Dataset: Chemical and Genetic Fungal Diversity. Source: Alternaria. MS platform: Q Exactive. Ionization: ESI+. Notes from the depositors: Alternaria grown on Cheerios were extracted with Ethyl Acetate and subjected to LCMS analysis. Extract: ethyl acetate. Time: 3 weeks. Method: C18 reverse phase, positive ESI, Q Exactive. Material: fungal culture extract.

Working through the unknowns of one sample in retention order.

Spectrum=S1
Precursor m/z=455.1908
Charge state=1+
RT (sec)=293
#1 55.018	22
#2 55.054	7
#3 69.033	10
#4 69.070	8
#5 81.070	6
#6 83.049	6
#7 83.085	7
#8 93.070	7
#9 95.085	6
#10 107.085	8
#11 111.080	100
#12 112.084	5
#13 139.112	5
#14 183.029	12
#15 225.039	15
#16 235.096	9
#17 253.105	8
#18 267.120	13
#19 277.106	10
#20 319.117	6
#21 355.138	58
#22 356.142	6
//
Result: Best ion formula, uncertain: C22H31O10+.
Peak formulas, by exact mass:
- m/z 355.138 C17H23O8+ (C5H8O2 lost)
- m/z 319.117 C17H19O6+ (C5H12O4 lost)
- m/z 277.106 C15H17O5+ (C7H14O5 lost)
- m/z 235.096 C13H15O4+
- m/z 225.039 C10H9O6+
- m/z 183.029 C8H7O5+
- m/z 139.112 C9H15O+
- m/z 111.080 C7H11O+
- m/z 107.085 C8H11+
- m/z 95.085 C7H11+
- m/z 93.070 C7H9+
- m/z 83.085 C6H11+
- m/z 83.049 C5H7O+
- m/z 81.070 C6H9+
- m/z 69.070 C5H9+
- m/z 69.033 C4H5O+
- m/z 55.054 C4H7+
- m/z 55.018 C3H3O+

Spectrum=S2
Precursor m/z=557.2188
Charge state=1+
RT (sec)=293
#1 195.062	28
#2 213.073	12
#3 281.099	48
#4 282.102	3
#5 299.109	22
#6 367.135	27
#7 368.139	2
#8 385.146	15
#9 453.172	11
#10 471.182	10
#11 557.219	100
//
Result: Likely CC(O)CC(=O)OC(C)CC(=O)OC(C)CC(=O)OC(C)CC(=O)OC(C)CC(=O)OC(C)CC(=O)O (C24H38O13, [M+Na]+).
Possible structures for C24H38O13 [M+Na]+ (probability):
- CC(O)CC(=O)OC(C)CC(=O)OC(C)CC(=O)OC(C)CC(=O)OC(C)CC(=O)OC(C)CC(=O)O 0.79
- something else 0.21
Peak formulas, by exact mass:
- m/z 557.219 C24H38NaO13+ precursor
- m/z 471.182 C20H32NaO11+ (C4H6O2 lost)
- m/z 453.172 C20H30NaO10+ (C4H8O3 lost)
- m/z 385.146 C16H26NaO9+ (C8H12O4 lost)
- m/z 367.135 C16H24NaO8+ (C8H14O5 lost)
- m/z 299.109 C12H20NaO7+
- m/z 281.099 C12H18NaO6+
- m/z 213.073 C8H14NaO5+
- m/z 195.062 C8H12NaO4+

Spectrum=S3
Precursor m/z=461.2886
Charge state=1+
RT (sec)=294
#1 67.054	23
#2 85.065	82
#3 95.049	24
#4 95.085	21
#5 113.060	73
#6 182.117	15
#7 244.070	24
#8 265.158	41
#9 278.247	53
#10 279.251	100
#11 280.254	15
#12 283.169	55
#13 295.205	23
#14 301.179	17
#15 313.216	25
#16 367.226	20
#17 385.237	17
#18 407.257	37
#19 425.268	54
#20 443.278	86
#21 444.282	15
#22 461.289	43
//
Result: Ion C27H41O6+, likely [M+H]+ of C27H40O6; structure open. Likely class: Steroids and steroid derivatives.
Peak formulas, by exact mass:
- m/z 461.289 C27H41O6+ precursor
- m/z 443.278 C27H39O5+ (H2O lost)
- m/z 425.268 C27H37O4+ (2 H2O lost)
- m/z 407.257 C27H35O3+ (3 H2O lost)
- m/z 385.237 C24H33O4+ (C3H8O2 lost)
- m/z 367.226 C24H31O3+ (C3H10O3 lost)
- m/z 313.216 C21H29O2+ (C6H12O4 lost)
- m/z 301.179 C19H25O3+ (C8H16O3 lost)
- m/z 295.205 C21H27O+ (C6H14O5 lost)
- m/z 283.169 C19H23O2+ (C8H18O4 lost)
- m/z 113.060 C6H9O2+
- m/z 95.085 C7H11+
- m/z 95.049 C6H7O+
- m/z 85.065 C5H9O+
- m/z 67.054 C5H7+

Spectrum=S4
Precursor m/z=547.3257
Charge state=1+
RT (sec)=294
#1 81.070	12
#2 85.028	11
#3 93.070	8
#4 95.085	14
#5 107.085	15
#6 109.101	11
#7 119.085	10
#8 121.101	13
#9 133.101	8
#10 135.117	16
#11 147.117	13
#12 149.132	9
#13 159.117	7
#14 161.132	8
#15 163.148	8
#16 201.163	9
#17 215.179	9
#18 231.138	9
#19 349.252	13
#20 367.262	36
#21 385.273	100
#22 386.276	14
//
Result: Ion C31H47O8+, likely [M+H]+ of C31H46O8; structure open.
Peak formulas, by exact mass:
- m/z 385.273 C25H37O3+ (C6H10O5 lost)
- m/z 367.262 C25H35O2+ (C6H12O6 lost)
- m/z 349.252 C25H33O+ (C6H14O7 lost)
- m/z 231.138 C15H19O2+
- m/z 215.179 C16H23+
- m/z 201.163 C15H21+
- m/z 163.148 C12H19+
- m/z 161.132 C12H17+
- m/z 159.117 C12H15+
- m/z 149.132 C11H17+
- m/z 147.117 C11H15+
- m/z 135.117 C10H15+
- m/z 133.101 C10H13+
- m/z 121.101 C9H13+
- m/z 119.085 C9H11+
- m/z 109.101 C8H13+
- m/z 107.085 C8H11+
- m/z 95.085 C7H11+
- m/z 93.070 C7H9+
- m/z 85.028 C4H5O2+
- m/z 81.070 C6H9+

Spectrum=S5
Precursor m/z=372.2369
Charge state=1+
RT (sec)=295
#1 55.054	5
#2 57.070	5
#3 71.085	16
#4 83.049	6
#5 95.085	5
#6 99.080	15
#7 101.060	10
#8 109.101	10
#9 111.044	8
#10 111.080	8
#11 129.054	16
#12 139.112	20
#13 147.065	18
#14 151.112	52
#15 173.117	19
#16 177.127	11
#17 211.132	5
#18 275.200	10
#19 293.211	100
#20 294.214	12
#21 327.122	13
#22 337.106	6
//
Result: Best ion formula, uncertain: C19H34NO6+. Another ion of the same compound would help confirm this.
Peak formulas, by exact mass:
- m/z 293.211 C18H29O3+ (CH5NO3 lost)
- m/z 275.200 C18H27O2+ (CH7NO4 lost)
- m/z 211.132 C12H19O3+ (C7H15NO3 lost)
- m/z 177.127 C12H17O+ (C7H17NO5 lost)
- m/z 173.117 C9H17O3+ (C10H17NO3 lost)
- m/z 151.112 C10H15O+
- m/z 147.065 C6H11O4+
- m/z 139.112 C9H15O+
- m/z 129.054 C6H9O3+
- m/z 111.080 C7H11O+
- m/z 111.044 C6H7O2+
- m/z 109.101 C8H13+
- m/z 101.060 C5H9O2+
- m/z 99.080 C6H11O+
- m/z 95.085 C7H11+
- m/z 83.049 C5H7O+
- m/z 71.085 C5H11+
- m/z 57.070 C4H9+
- m/z 55.054 C4H7+

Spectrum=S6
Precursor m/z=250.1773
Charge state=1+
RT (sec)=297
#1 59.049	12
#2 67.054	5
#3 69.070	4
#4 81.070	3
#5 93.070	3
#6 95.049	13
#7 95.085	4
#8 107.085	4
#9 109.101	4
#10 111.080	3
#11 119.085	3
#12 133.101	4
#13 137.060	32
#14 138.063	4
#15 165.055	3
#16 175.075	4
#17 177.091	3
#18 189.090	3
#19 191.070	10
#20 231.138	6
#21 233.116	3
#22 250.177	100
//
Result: The ion is C13H25NNaO2+. Another ion of the same compound would help confirm this.

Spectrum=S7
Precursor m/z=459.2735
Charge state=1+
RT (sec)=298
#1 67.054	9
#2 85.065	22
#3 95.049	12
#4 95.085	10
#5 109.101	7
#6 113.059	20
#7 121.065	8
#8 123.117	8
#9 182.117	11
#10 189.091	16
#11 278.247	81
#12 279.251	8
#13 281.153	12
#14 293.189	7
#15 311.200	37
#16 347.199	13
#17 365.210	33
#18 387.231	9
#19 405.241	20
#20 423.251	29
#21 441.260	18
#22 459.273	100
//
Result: Ion C27H39O6+, likely [M+H]+ of C27H38O6; structure open.
Peak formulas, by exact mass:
- m/z 459.273 C27H39O6+ precursor
- m/z 423.251 C27H35O4+ (2 H2O lost)
- m/z 405.241 C27H33O3+ (3 H2O lost)
- m/z 387.231 C27H31O2+ (H8O4 lost)
- m/z 365.210 C24H29O3+ (C3H10O3 lost)
- m/z 347.199 C24H27O2+ (C3H12O4 lost)
- m/z 311.200 C21H27O2+ (C6H12O4 lost)
- m/z 293.189 C21H25O+ (C6H14O5 lost)
- m/z 281.153 C19H21O2+ (C8H18O4 lost)
- m/z 189.091 C12H13O2+
- m/z 123.117 C9H15+
- m/z 121.065 C8H9O+
- m/z 113.059 C6H9O2+
- m/z 109.101 C8H13+
- m/z 95.085 C7H11+
- m/z 95.049 C6H7O+
- m/z 85.065 C5H9O+
- m/z 67.054 C5H7+

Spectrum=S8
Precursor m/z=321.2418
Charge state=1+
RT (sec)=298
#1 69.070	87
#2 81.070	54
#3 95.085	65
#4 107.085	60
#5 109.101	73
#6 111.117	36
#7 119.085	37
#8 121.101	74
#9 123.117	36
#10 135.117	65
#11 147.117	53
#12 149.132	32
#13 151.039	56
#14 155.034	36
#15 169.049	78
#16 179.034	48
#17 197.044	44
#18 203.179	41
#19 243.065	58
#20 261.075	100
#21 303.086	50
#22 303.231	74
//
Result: The ion is C20H33O3+.
Peak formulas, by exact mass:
- m/z 303.231 C20H31O2+ (H2O lost)
- m/z 203.179 C15H23+ (C5H10O3 lost)
- m/z 151.039 C8H7O3+ (C12H26 lost)
- m/z 149.132 C11H17+ (C9H16O3 lost)
- m/z 147.117 C11H15+ (C9H18O3 lost)
- m/z 135.117 C10H15+ (C10H18O3 lost)
- m/z 123.117 C9H15+ (C11H18O3 lost)
- m/z 121.101 C9H13+
- m/z 119.085 C9H11+
- m/z 111.117 C8H15+
- m/z 109.101 C8H13+
- m/z 107.085 C8H11+
- m/z 95.085 C7H11+
- m/z 81.070 C6H9+
- m/z 69.070 C5H9+
